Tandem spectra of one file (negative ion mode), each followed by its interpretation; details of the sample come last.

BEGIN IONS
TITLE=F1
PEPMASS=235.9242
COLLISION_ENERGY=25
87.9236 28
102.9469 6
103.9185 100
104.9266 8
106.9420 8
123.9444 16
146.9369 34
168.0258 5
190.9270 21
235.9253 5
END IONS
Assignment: Reads as inorganic or metal-containing ion. RT = 17.5 min

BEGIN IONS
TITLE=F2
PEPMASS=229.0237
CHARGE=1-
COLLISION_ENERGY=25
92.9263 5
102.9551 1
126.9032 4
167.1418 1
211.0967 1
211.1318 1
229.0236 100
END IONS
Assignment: Reads as inorganic or metal-containing ion. RT = 17.5 min

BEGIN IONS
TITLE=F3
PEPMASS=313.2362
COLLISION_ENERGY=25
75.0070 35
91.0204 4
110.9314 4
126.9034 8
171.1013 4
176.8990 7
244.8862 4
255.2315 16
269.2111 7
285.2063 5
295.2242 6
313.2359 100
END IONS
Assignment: Ion formula probably C18H33O4-. RT = 17.5 min

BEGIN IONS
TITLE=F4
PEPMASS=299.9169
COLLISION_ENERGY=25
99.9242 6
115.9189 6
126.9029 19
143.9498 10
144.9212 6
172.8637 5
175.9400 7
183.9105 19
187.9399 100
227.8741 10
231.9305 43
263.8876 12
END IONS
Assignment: Reads as inorganic or metal-containing ion. RT = 17.5 min

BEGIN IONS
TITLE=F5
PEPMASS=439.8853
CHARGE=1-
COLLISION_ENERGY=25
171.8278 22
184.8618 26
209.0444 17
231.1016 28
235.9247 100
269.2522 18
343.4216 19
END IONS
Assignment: Reads as inorganic or metal-containing ion. This scan alone may not settle the call. RT = 17.5 min

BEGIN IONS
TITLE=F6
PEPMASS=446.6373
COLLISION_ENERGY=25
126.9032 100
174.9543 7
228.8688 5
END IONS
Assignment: Reads as inorganic or metal-containing ion. This scan alone may not settle the call. RT = 17.5 min

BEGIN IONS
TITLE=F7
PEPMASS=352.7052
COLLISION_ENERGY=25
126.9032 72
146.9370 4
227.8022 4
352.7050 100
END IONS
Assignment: Reads as inorganic or metal-containing ion. This scan alone may not settle the call. RT = 17.5 min

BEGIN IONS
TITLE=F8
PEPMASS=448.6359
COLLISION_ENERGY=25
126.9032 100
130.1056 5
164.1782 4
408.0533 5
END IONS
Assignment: Reads as inorganic or metal-containing ion. RT = 17.5 min

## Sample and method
Species: Mus musculus
MS platform: Thermo Q Exactive Plus Orbitrap
Genotype: wild type
Treatment: normal diet
Material: liver
Time: 16 weeks
Method: negative mode, reversed phase C18
This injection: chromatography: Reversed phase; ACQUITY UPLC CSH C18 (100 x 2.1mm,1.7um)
Title: Lipidomics study on the effect of LBP protein on hepatic lipid composition in mice
